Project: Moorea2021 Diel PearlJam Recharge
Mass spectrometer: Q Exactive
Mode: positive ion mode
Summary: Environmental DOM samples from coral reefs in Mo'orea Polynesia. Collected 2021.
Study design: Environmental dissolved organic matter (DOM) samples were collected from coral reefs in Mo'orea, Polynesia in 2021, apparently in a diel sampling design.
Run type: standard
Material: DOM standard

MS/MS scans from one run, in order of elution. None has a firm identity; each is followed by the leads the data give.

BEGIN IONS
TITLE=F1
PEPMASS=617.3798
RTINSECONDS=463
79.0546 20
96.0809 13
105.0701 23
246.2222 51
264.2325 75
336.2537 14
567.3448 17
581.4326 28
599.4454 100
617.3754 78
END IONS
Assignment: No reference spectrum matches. No confident formula. By mass alone: 105.0701 C8H9+, 96.0809 C6H10N+, 79.0546 C6H7+.

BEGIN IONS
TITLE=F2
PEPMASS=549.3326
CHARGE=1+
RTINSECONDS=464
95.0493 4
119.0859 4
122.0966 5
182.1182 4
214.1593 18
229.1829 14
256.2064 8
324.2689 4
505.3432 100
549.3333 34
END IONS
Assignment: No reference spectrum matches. Candidate ion formulas, none certain: C33H45N2O5+, score 0.57. Top candidate: [M+H]+ of C33H44N2O5. If C33H45N2O5+: assigned ions: 505.3432 C32H45N2O3+, 324.2689 C23H34N+, 256.2064 C18H26N+, 214.1593 C15H20N+, 182.1182 C10H16NO2+, 122.0966 C8H12N+. Mass differences fit CO2 to 505.3432.

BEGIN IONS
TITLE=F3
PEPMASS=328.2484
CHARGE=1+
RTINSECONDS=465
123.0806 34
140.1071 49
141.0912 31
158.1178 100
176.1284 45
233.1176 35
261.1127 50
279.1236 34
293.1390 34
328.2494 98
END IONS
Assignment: Best ion formula, uncertain: C18H34NO4+. The call may need more than this one scan. (p = 0.55).
Assigned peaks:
- 123.0806: C8H11O+
- 140.1071: C8H14NO+
- 141.0912: C8H13O2+
- 158.1178: C8H16NO2+
- 176.1284: C8H18NO3+
- 328.2494: C18H34NO4+ (precursor)

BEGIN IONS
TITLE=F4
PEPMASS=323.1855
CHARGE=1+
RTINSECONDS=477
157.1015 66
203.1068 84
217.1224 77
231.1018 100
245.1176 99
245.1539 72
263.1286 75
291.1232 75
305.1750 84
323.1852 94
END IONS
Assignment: The ion is C18H27O5+. (p = 0.98).
Assigned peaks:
- 157.1015: C12H13+
- 203.1068: C13H15O2+
- 217.1224: C14H17O2+
- 245.1176: C15H17O3+ (loss of C3H10O2)
- 245.1539: C16H21O2+ (loss of C2H6O3)
- 263.1286: C15H19O4+ (loss of C3H8O)
- 305.1750: C18H25O4+ (loss of H2O)
- 323.1852: C18H27O5+ (precursor)

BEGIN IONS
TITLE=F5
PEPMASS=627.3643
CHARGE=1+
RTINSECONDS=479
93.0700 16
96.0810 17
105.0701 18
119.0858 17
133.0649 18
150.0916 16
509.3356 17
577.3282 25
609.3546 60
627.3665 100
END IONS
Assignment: Best ion formula, uncertain: C35H51N2O8+. (p = 0.72).
Assigned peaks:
- 93.0700: C7H9+
- 96.0810: C6H10N+
- 105.0701: C8H9+
- 119.0858: C9H11+
- 133.0649: C9H9O+
- 150.0916: C9H12NO+
- 509.3356: C28H47NO7+•
- 577.3282: C34H45N2O6+ (loss of CH6O2)
- 609.3546: C35H49N2O7+ (loss of H2O)
- 627.3665: C35H51N2O8+ (precursor)

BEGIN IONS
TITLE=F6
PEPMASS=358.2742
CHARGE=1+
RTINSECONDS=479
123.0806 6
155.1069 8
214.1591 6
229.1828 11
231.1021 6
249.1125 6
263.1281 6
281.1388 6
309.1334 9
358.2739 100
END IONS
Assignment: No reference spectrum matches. No confident formula. By mass alone: 155.1069 C9H15O2+, 123.0806 C8H11O+.

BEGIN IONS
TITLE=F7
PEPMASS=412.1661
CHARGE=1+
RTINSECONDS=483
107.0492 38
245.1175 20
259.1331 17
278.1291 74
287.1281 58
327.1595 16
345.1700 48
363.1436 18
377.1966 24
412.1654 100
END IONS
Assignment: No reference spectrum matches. No confident formula. By mass alone: 107.0492 C7H7O+.

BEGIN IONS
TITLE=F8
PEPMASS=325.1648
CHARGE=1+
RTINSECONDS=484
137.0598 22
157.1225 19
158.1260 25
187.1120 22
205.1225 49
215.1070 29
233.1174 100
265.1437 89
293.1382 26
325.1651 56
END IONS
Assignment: Likely formula C17H24O6 ([M+H]+, ion C17H25O6+). (p = 0.88).
Assigned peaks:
- 137.0598: C8H9O2+
- 157.1225: C9H17O2+
- 187.1120: C13H15O+
- 205.1225: C13H17O2+
- 215.1070: C14H15O2+
- 233.1174: C14H17O3+ (loss of C3H8O3)
- 265.1437: C15H21O4+ (loss of C2H4O2)
- 293.1382: C16H21O5+ (loss of CH4O)
- 325.1651: C17H25O6+ (precursor)

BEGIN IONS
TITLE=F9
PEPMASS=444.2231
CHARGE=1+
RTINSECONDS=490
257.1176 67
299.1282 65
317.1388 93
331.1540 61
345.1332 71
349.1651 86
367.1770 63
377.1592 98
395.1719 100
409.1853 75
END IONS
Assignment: Likely formula C21H30O9 ([M+NH4]+, ion C21H34NO9+). (p = 0.94).
Assigned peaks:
- 299.1282: C18H19O4+
- 317.1388: C18H21O5+
- 331.1540: C19H23O5+
- 345.1332: C19H21O6+ (loss of C2H13NO3)
- 349.1651: C19H25O6+ (loss of C2H9NO3)
- 377.1592: C20H25O7+ (loss of CH9NO2)
- 409.1853: C21H29O8+ (loss of H2O + NH3)

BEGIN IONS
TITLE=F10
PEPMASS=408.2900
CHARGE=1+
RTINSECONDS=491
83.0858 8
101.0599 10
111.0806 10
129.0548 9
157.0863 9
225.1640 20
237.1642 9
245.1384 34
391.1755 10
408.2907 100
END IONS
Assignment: Best ion formula, uncertain: C27H38NO2+. (p = 0.52).
Assigned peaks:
- 83.0858: C6H11+
- 101.0599: C5H9O2+
- 111.0806: C7H11O+
- 225.1640: C17H21+
- 237.1642: C18H21+
- 408.2907: C27H38NO2+ (precursor)

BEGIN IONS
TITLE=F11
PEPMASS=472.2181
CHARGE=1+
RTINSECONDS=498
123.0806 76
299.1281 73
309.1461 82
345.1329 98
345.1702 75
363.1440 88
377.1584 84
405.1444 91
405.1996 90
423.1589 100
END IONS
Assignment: The ion is C22H34NO10+. (p = 0.92).
Assigned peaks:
- 123.0806: C8H11O+
- 345.1329: C19H21O6+
- 345.1702: C20H25O5+
- 363.1440: C19H23O7+
- 405.1996: C18H31NO9+•

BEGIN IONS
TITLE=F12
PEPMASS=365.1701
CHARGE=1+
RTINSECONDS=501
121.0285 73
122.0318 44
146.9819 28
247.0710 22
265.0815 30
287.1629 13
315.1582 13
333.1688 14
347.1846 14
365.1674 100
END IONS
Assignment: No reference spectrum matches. No confident formula.

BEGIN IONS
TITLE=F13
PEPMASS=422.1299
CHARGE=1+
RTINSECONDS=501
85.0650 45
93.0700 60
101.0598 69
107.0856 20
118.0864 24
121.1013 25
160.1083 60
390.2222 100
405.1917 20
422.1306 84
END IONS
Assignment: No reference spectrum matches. No confident formula. By mass alone: 160.1083 C6H14N3O2+, 121.1013 C9H13+, 118.0864 C5H12NO2+, 107.0856 C8H11+, 101.0598 C5H9O2+, 93.0700 C7H9+, 85.0650 C5H9O+.

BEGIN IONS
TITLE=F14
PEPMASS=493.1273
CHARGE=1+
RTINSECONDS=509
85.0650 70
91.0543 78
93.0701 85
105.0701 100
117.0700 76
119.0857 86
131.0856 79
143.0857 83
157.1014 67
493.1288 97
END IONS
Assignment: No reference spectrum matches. Candidate ion formulas, none certain: C22H25N2O9S+, score 0.11; C30H21O7+, score 0.11. By mass alone: 157.1014 C12H13+, 143.0857 C11H11+, 131.0856 C10H11+, 119.0857 C9H11+, 117.0700 C9H9+, 105.0701 C8H9+, 93.0701 C7H9+, 91.0543 C7H7+, 85.0650 C5H9O+. Often a marker: 91.0543 (benzyl or tropylium); isomers are possible.

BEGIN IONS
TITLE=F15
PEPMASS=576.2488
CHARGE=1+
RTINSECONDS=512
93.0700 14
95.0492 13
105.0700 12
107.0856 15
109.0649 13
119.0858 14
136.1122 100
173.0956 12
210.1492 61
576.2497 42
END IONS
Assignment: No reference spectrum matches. No confident formula. By mass alone: 136.1122 C9H14N+, 119.0858 C9H11+, 109.0649 C7H9O+, 107.0856 C8H11+, 105.0700 C8H9+, 95.0492 C6H7O+, 93.0700 C7H9+.
